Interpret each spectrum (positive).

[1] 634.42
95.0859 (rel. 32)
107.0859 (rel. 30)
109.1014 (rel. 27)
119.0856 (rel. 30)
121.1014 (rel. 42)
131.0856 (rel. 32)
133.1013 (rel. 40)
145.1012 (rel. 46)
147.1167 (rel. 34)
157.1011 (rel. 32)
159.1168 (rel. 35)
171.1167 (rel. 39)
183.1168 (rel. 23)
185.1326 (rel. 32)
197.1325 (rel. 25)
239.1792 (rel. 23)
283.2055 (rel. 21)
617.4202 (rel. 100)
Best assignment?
Low-mass fragments fit 171.1167 C13H15+, 157.1011 C12H13+, 131.0856 C10H11+, 119.0856 C9H11+, 109.1014 C8H13+, 107.0859 C8H11+, 95.0859 C7H11+. Formula: undetermined. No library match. Observed at 419 s.

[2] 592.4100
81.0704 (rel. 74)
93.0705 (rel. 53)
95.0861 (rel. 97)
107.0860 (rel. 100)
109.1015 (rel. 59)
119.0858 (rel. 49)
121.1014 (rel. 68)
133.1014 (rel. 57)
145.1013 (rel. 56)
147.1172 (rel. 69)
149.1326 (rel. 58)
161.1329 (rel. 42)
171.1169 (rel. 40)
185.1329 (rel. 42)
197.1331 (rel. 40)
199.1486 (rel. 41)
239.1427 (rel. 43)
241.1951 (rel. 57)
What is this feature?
Low-mass fragments fit 171.1169 C13H15+, 161.1329 C12H17+, 149.1326 C11H17+, 119.0858 C9H11+, 109.1015 C8H13+, 107.0860 C8H11+, 95.0861 C7H11+, 93.0705 C7H9+, 81.0704 C6H9+. Formula: undetermined. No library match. Observed at 424 s.

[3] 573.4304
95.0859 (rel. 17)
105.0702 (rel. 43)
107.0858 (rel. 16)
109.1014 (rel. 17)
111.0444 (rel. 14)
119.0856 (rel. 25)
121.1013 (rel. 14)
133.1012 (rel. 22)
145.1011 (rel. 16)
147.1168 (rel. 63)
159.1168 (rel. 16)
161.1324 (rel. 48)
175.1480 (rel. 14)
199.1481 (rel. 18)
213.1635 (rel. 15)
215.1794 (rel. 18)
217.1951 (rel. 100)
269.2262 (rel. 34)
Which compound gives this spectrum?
Low-mass fragments fit 161.1324 C12H17+, 119.0856 C9H11+, 111.0444 C6H7O2+, 109.1014 C8H13+, 107.0858 C8H11+, 105.0702 C8H9+, 95.0859 C7H11+. Formula: undetermined. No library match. Observed at 412 s.

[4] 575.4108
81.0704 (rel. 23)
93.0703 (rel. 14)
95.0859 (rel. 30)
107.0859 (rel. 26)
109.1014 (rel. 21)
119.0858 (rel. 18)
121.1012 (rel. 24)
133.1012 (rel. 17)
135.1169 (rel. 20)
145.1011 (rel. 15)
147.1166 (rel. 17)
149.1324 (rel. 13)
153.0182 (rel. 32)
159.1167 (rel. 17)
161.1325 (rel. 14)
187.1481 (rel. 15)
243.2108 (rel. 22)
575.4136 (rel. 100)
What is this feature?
Low-mass fragments fit 161.1325 C12H17+, 149.1324 C11H17+, 119.0858 C9H11+, 109.1014 C8H13+, 107.0859 C8H11+, 95.0859 C7H11+, 93.0703 C7H9+, 81.0704 C6H9+. Formula: undetermined. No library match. Observed at 430 s.

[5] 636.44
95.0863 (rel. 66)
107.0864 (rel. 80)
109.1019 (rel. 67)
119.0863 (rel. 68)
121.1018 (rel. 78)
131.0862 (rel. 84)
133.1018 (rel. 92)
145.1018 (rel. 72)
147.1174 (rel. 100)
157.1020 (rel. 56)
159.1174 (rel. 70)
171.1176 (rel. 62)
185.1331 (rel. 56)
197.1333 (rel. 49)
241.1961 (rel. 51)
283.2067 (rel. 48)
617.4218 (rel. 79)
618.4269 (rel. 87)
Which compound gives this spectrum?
Low-mass fragments fit 171.1176 C13H15+, 157.1020 C12H13+, 131.0862 C10H11+, 119.0863 C9H11+, 109.1019 C8H13+, 107.0864 C8H11+, 95.0863 C7H11+. Formula: undetermined. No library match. Observed at 423 s.

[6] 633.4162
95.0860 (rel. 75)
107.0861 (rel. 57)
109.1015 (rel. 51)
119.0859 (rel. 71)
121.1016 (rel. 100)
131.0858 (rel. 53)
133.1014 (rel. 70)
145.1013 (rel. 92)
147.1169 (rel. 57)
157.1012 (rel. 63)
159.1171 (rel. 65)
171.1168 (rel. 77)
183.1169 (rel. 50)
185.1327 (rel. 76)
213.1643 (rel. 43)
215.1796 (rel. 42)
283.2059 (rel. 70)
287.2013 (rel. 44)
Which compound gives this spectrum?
Low-mass fragments fit 171.1168 C13H15+, 157.1012 C12H13+, 131.0858 C10H11+, 119.0859 C9H11+, 109.1015 C8H13+, 107.0861 C8H11+, 95.0860 C7H11+. Formula: undetermined. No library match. Observed at 418 s.

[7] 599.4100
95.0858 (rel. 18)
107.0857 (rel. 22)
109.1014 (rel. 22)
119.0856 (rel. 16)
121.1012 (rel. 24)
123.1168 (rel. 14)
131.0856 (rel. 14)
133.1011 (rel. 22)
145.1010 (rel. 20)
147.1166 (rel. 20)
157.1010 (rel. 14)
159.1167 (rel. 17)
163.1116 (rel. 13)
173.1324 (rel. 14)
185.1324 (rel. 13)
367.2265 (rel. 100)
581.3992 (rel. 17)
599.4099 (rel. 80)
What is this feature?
Low-mass fragments fit 173.1324 C13H17+, 157.1010 C12H13+, 131.0856 C10H11+, 123.1168 C9H15+, 119.0856 C9H11+, 109.1014 C8H13+, 107.0857 C8H11+, 95.0858 C7H11+. Formula: undetermined. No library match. Observed at 429 s.

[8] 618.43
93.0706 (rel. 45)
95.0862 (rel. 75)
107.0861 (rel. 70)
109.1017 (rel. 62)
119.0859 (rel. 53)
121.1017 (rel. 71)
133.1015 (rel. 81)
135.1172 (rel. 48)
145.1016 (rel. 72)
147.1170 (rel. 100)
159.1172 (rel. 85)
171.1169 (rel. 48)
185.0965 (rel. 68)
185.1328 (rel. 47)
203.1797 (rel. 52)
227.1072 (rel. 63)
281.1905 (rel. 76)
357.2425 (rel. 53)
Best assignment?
Low-mass fragments fit 171.1169 C13H15+, 119.0859 C9H11+, 109.1017 C8H13+, 107.0861 C8H11+, 95.0862 C7H11+, 93.0706 C7H9+. Formula: undetermined. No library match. Observed at 425 s.

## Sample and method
Species: Euphorbiaceae
Instrument: Q-Exactive Plus
Preparation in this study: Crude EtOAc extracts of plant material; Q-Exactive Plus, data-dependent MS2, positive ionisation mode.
Extract: ethyl acetate
Material: plant crude extract
Method: Q-Exactive Plus, ddMS2, positive mode
Setting: New Caledonia
Data set: New Caledonian Euphorbiaceae part1
